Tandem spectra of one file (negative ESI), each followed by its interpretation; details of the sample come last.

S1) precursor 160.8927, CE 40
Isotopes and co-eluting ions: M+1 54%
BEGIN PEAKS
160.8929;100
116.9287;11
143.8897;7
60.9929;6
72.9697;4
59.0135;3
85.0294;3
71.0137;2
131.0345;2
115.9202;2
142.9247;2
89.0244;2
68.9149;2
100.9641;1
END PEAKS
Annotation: No confident formula. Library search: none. Retention time: 1229 s.

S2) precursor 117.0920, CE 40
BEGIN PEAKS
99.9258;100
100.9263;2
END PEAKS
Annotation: Best ion formula, uncertain: C6H13O2-. The spectrum may be mixed. Retention time: 1233 s.

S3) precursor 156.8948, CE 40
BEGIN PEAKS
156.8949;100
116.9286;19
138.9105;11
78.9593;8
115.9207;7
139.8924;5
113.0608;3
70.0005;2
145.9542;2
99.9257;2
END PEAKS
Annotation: Reads as inorganic or metal-containing ion. The spectrum may be mixed. Retention time: 1230 s.

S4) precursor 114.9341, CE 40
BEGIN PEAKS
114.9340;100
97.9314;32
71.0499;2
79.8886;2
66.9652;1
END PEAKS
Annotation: Reads as inorganic or metal-containing ion. The spectrum may be mixed. Retention time: 1222 s.

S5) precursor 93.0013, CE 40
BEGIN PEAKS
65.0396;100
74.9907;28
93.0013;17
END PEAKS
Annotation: Best ion formula, uncertain: C2H5O2S-. Another ion of the same compound would help confirm this. The spectrum may be mixed. Retention time: 1228 s.

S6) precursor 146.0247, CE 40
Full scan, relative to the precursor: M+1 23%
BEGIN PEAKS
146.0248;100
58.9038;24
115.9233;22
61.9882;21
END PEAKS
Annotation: Best ion formula, uncertain: C8H4NO2-. Retention time: 1223 s.

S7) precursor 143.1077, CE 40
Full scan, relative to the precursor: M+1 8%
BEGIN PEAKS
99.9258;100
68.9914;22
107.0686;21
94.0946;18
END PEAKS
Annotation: Best ion formula, uncertain: C8H15O2-. Some main peaks are unassigned, so the spectrum may be mixed. Retention time: 1230 s.

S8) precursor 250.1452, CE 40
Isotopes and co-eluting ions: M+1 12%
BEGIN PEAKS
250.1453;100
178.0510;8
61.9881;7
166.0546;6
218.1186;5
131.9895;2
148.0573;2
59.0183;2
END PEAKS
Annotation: Best ion formula, uncertain: C14H20NO3-. Retention time: 1231 s.
Assigned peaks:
  178.0510 C9H8NO3- (C5H12 lost)
  218.1186 C13H16NO2- (CH4O lost)
  250.1453 precursor

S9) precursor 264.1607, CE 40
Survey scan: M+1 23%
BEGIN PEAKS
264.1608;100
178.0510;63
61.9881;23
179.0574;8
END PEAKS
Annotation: Best ion formula, uncertain: C15H22NO3-. Retention time: 1225 s.
Assigned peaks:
  178.0510 C9H8NO3- (C6H14 lost)
  264.1608 precursor

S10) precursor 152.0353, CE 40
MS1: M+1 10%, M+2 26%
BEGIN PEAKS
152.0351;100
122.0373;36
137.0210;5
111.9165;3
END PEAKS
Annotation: C7H6NO3-; most likely C7H7NO3 as [M-H]-. No structure assigned. Retention time: 1228 s.

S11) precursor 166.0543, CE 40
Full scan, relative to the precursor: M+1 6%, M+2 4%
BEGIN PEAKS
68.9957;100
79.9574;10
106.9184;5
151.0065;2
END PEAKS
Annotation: Best ion formula, uncertain: C5H12NO3S-. This scan alone may not settle the call. Some main peaks are unassigned, so the spectrum may be mixed. Retention time: 1230 s.

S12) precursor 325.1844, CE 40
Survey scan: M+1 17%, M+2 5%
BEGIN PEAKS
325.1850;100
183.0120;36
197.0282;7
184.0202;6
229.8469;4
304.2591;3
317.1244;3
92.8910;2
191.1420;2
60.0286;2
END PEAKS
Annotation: [M-H]- of C18H30O3S; a weak lead is 4-dodecan-6-ylbenzenesulfonic acid, CCCCCCC(CCCCC)c1ccc(S(=O)(=O)O)cc1 or something close to it. Class: Benzene and substituted derivatives. Retention time: 1231 s.
Assigned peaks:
  183.0120 C8H7O3S- (C10H22 lost)
  184.0202 C8H8O3S-•
  197.0282 C9H9O3S- (C9H20 lost)
  325.1850 precursor
Structure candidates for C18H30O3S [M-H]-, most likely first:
  4-dodecan-3-ylbenzenesulfonic acid, CCCCCCCCCC(CC)c1ccc(S(=O)(=O)O)cc1: 0.30
  4-dodecan-2-ylbenzenesulfonic acid, CCCCCCCCCCC(C)c1ccc(S(=O)(=O)O)cc1: 0.09
  4-dodecan-6-ylbenzenesulfonic acid, CCCCCCC(CCCCC)c1ccc(S(=O)(=O)O)cc1: 0.03
  4-(4,6,8-trimethylnonan-3-yl)benzenesulfonic acid, CCC(c1ccc(S(=O)(=O)O)cc1)C(C)CC(C)CC(C)C: 0.03
  other: 0.55

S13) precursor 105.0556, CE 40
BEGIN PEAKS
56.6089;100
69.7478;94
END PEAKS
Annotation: Composition C4H9O3-; not identified further. This scan alone may not settle the call. Some main peaks are unassigned, so the spectrum may be mixed. The spectrum may be mixed. Retention time: 1233 s.

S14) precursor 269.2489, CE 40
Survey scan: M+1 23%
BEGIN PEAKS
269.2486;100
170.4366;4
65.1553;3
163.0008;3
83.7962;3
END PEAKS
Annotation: Best ion formula, uncertain: C17H33O2-. This scan alone may not settle the call. Retention time: 1234 s.

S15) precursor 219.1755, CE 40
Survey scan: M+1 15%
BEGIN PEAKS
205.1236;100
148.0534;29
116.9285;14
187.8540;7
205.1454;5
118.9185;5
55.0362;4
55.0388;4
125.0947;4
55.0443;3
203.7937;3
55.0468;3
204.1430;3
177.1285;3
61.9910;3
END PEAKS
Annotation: Best ion formula, uncertain: C15H23O-. Some main peaks are unassigned, so the spectrum may be mixed. Retention time: 1226 s.

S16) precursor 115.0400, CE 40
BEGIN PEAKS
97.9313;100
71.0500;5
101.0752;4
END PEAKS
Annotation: Best ion formula, uncertain: C5H7O3-. The spectrum may be mixed. Retention time: 1227 s.

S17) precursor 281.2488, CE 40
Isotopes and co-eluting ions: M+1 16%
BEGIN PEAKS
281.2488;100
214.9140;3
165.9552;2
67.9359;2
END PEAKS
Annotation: Composition C18H33O2-; not identified further. Retention time: 1233 s.

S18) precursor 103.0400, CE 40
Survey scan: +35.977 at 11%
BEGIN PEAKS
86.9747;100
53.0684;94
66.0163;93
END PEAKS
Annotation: Best ion formula, uncertain: C4H7O3-. Some main peaks are unassigned, so the spectrum may be mixed. Retention time: 1229 s.

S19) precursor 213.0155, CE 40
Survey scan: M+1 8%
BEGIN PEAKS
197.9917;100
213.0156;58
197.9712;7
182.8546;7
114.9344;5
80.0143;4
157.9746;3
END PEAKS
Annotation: C7H5N2O6-; most likely C7H6N2O6 as [M-H]-. No structure assigned. Retention time: 1231 s.
Assigned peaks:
  80.0143 C4H2NO- (C3H3NO5 lost)
  213.0156 precursor

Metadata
Instrument: Thermo Q Exactive HF-X Orbitrap
Study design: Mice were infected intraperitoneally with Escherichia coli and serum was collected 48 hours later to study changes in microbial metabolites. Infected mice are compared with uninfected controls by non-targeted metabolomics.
Run type: pooled QC
Method: negative ion data-dependent MS/MS
Sample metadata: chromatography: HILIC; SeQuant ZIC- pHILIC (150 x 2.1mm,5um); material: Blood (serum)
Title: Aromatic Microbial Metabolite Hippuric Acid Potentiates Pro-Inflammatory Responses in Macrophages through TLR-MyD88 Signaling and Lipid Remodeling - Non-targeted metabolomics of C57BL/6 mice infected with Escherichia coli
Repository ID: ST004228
